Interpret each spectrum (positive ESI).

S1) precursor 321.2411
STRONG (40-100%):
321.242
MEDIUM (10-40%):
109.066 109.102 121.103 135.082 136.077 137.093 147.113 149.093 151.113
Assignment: Composition C20H33O3+; not identified further. Retention 287 s.

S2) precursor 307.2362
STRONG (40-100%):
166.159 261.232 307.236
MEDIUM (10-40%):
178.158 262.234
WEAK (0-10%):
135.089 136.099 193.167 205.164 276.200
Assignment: Tentative composition C18H31N2O2+. Retention 288 s.
Annotated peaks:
  166.159 C11H20N+
  178.158 C12H20N+
  261.232 C17H29N2+ loss of CH2O2
  307.236 precursor

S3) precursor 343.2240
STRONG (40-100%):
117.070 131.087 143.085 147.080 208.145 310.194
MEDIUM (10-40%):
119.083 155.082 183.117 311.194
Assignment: Composition C20H32NaO3+; not identified further. Another ion of the same compound would help confirm this. Retention 290 s.
Annotated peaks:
  117.070 C9H9+
  143.085 C11H11+
  147.080 C10H11O+
  183.117 C14H15+

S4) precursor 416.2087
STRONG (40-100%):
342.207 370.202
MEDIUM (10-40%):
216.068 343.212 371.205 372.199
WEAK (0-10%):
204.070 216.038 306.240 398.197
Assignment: Losses from the precursor: CH2O2 to 370.202, C2H2O3 to 342.207. Retention 295 s.

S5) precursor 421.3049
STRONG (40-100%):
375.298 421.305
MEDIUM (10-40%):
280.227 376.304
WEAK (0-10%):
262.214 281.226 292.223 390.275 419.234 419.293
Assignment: Tentative composition C24H41N2O4+. Retention 302 s.
Annotated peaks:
  262.214 C17H28NO+
  280.227 C17H30NO2+
  281.226 C21H29+
  375.298 C23H39N2O2+ loss of CH2O2
  421.305 precursor

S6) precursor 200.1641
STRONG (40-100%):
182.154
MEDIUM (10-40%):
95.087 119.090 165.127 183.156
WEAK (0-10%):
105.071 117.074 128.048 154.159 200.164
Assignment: Tentative composition C11H22NO2+. Retention 304 s.
Annotated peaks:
  95.087 C7H11+
  105.071 C8H9+ loss of C3H13NO2
  154.159 C10H20N+ loss of CH2O2
  165.127 C11H17O+ loss of H2O + NH3
  182.154 C11H20NO+ loss of H2O
  200.164 precursor

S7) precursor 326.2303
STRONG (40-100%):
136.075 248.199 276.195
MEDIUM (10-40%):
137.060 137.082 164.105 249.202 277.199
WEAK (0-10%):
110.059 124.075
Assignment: Ion C18H32NO4+, likely [M+H]+ of C18H31NO4; structure open. Retention 306 s.
Annotated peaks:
  110.059 C6H8NO+
  124.075 C7H10NO+
  136.075 C8H10NO+
  137.060 C8H9O2+
  137.082 C5H13O4+
  164.105 C10H14NO+
  248.199 C16H26NO+ loss of C2H6O3
  276.195 C17H26NO2+ loss of CH6O2

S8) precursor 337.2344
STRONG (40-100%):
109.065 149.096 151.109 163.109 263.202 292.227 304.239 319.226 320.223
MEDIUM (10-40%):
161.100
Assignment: Composition C20H33O4+; not identified further. Retention 310 s.

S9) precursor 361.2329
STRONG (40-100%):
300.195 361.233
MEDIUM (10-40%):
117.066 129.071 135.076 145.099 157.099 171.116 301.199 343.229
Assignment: Not annotated. Retention 317 s.

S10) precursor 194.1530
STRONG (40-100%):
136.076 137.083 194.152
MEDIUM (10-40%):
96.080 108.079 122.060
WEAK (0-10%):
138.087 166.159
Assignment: Ion C12H20NO+, likely [M+H]+ of C12H19NO; structure open. Retention 330 s.
Annotated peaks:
  96.080 C6H10N+ loss of C6H10O
  108.079 C7H10N+ loss of C5H10O
  122.060 C7H8NO+ loss of C5H12
  136.076 C8H10NO+ loss of C4H10
  166.159 C11H20N+ loss of CO
  194.152 precursor

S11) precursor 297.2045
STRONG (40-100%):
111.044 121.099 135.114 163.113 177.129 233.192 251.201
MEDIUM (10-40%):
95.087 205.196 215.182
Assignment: Tentative composition C17H29O4+. Retention 330 s.

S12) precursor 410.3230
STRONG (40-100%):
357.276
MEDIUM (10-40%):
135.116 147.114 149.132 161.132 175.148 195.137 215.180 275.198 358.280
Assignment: Likely Deoxycholic acid, CC(CCC(=O)O)C1CCC2C3CCC4CC(O)CCC4(C)C3CC(O)C12C or a close isomer (C24H40O4, [M+NH4]+). Retention 336 s.
Candidates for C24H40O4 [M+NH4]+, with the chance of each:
  Deoxycholic acid, CC(CCC(=O)O)C1CCC2C3CCC4CC(O)CCC4(C)C3CC(O)C12C 0.40
  Hyodeoxycholic acid, CC(CCC(=O)O)C1CCC2C3CC(O)C4CC(O)CCC4(C)C3CCC12C 0.08
  ChenoDeoxyCholic acid, CC(CCC(=O)O)C1CCC2C3C(O)CC4CC(O)CCC4(C)C3CCC12C 0.08
  CC(CCC(=O)O)C1CCC2C3CCC4CC(O)CCC4(C)C3C(O)CC12C 0.04
  11beta,12beta-Dihydroxy-5beta-cholan-24-oic Acid, CC(CCC(=O)O)C1CCC2C3CCC4CCCCC4(C)C3C(O)C(O)C12C 0.04
  none of these 0.36
Annotated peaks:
  135.116 C10H15+
  149.132 C11H17+
  161.132 C12H17+
  175.148 C13H19+
  195.137 C12H19O2+
  215.180 C16H23+
  357.276 C24H37O2+ loss of 2 H2O + NH3

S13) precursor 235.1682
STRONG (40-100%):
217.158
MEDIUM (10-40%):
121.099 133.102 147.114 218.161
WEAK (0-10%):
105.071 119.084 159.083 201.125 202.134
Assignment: Tentatively Valerenic acid, CC(=CC1CCC(C)C2CCC(C)=C12)C(=O)O or a related isomer (C15H22O2, [M+H]+). Retention 343 s.
Candidates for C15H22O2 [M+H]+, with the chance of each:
  Valerenic acid, CC(=CC1CCC(C)C2CCC(C)=C12)C(=O)O 0.21
  none of these 0.79
Annotated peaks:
  105.071 C8H9+
  119.084 C9H11+
  121.099 C9H13+
  133.102 C10H13+
  201.125 C14H17O+ loss of CH6O
  217.158 C15H21O+ loss of H2O

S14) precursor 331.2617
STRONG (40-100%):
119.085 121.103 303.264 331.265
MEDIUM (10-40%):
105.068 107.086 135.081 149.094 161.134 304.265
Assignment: Composition C22H35O2+; not identified further. This scan alone may not settle the call. Retention 348 s.

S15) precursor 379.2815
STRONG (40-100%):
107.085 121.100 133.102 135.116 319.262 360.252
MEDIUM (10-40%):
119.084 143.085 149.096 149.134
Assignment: Tentative composition C23H39O4+. Retention 352 s.
Annotated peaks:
  107.085 C8H11+
  119.084 C9H11+
  121.100 C9H13+
  133.102 C10H13+
  135.116 C10H15+
  143.085 C11H11+
  149.096 C10H13O+
  319.262 C21H35O2+ loss of C2H4O2

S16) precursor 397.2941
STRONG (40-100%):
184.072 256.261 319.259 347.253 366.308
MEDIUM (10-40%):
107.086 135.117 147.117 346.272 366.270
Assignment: Fragments with one fitting formula: 147.117 C11H15+, 135.117 C10H15+, 107.086 C8H11+. Retention 356 s.

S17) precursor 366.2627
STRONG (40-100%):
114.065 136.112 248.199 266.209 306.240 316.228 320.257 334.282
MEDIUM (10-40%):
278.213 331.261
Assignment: Ion C21H36NO4+, likely [M+H]+ of C21H35NO4; structure open. Retention 358 s.
Annotated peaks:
  136.112 C9H14N+
  248.199 C16H26NO+
  266.209 C16H28NO2+
  278.213 C17H28NO2+ loss of C4H8O2
  306.240 C19H32NO2+ loss of C2H4O2
  316.228 C20H30NO2+ loss of CH6O2
  320.257 C20H34NO2+ loss of CH2O2

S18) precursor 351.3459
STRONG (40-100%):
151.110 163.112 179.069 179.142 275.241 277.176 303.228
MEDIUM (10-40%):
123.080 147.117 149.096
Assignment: Fragments with one fitting formula: 147.117 C11H15+. Retention 372 s.

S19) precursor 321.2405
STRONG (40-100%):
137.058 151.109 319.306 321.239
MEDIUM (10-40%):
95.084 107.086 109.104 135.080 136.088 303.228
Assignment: Composition C20H33O3+; not identified further. Retention 373 s.

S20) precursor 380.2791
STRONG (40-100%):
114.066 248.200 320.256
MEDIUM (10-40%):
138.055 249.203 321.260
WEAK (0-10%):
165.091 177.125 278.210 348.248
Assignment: Tentative composition C22H38NO4+. Retention 377 s.
Annotated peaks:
  138.055 C7H8NO2+
  165.091 C10H13O2+
  248.200 C16H26NO+
  278.210 C17H28NO2+
  320.256 C20H34NO2+ loss of C2H4O2

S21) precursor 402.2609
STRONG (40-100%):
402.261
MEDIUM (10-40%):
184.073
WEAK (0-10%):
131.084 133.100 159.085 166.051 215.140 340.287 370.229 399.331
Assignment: Unknown. Retention 377 s.

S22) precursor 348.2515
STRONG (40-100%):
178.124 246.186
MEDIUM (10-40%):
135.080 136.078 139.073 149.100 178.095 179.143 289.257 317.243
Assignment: Tentative composition C21H34NO3+. Retention 381 s.

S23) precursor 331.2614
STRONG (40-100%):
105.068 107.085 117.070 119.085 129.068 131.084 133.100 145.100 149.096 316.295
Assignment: A weak lead: FA 22:5, C22H34O2, [M+H]+. Retention 392 s.
Annotated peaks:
  107.085 C8H11+
  117.070 C9H9+
  119.085 C9H11+
  131.084 C10H11+
  133.100 C10H13+
  145.100 C11H13+
  149.096 C10H13O+

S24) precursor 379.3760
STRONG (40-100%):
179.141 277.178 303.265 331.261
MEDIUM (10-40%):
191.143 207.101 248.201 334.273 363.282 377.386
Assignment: No annotation. Retention 401 s.

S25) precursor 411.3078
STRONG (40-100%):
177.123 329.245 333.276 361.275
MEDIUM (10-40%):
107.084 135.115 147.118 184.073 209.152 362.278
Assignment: No confident match or formula. Retention 406 s.

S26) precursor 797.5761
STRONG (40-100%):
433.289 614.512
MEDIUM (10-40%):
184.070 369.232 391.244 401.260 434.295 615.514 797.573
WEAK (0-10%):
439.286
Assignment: Tentative composition C44H82N2O8P+. Another ion of the same compound would help confirm this. Retention 421 s.

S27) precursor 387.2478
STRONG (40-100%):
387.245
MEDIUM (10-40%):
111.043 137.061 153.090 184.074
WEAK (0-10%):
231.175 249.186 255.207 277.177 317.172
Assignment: Formula candidates: C19H35N2O6+ (score 0.26, explains 70%). Losses from the precursor: C5H8O4 to 255.207. Retention 422 s.

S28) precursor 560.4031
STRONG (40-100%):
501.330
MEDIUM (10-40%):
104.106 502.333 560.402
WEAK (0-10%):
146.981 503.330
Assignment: Probably LPC O-20:0, C28H60NO6P, as [M+Na]+. Retention 431 s.
Annotated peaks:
  104.106 C5H14NO+
  146.981 C2H5NaO4P+
  501.330 C25H51NaO6P+ loss of C3H9N
  560.402 precursor

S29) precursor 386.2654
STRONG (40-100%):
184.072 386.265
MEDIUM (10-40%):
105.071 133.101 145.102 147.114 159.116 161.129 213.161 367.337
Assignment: Fragments with one fitting formula: 159.116 C12H15+, 133.101 C10H13+. Retention 435 s.

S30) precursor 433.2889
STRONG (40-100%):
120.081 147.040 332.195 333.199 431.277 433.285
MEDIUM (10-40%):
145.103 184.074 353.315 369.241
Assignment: Fragments with one fitting formula: 120.081 C8H10N+. Often a marker: 120.081 (phenylalanine immonium); isomers are possible. Retention 453 s.

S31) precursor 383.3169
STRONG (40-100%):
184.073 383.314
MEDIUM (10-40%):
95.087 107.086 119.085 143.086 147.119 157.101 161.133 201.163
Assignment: Fragments with one fitting formula: 157.101 C12H13+, 119.085 C9H11+, 107.086 C8H11+. Retention 453 s.

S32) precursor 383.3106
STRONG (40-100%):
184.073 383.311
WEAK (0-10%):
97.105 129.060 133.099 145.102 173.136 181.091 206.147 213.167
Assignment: Unknown. Retention 456 s.

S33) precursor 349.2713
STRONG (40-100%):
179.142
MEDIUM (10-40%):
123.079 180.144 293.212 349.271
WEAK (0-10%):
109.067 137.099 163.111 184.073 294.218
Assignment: Tentatively 12,15-Epoxy-13,14-dimethyleicosa-10,12,14-trienoic acid, CCCCCc1oc(C=CCCCCCCCCC(=O)O)c(C)c1C or a related isomer (C22H36O3, [M+H]+). Retention 461 s.
Candidates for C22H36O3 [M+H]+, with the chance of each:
  12,15-Epoxy-13,14-dimethyleicosa-10,12,14-trienoic acid, CCCCCc1oc(C=CCCCCCCCCC(=O)O)c(C)c1C 0.29
  10-(4-octylfuran-3-yl)dec-8-enoic acid, CCCCCCCCc1cocc1CC=CCCCCCCC(=O)O 0.04
  none of these 0.67
Annotated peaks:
  123.079 C8H11O+
  163.111 C11H15O+
  179.142 C12H19O+
  293.212 C18H29O3+ loss of C4H8
  349.271 precursor

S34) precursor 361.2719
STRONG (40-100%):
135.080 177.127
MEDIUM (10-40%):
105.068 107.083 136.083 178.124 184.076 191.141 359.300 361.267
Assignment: Tentative composition C23H37O3+. Retention 463 s.
Annotated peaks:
  105.068 C8H9+
  135.080 C9H11O+
  177.127 C12H17O+
  191.141 C13H19O+

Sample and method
Source given for the study: animalia
MS platform: maXis
Preparation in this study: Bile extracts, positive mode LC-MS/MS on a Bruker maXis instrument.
Material: intestine
Method: positive mode LC-MS/MS, maXis
Project: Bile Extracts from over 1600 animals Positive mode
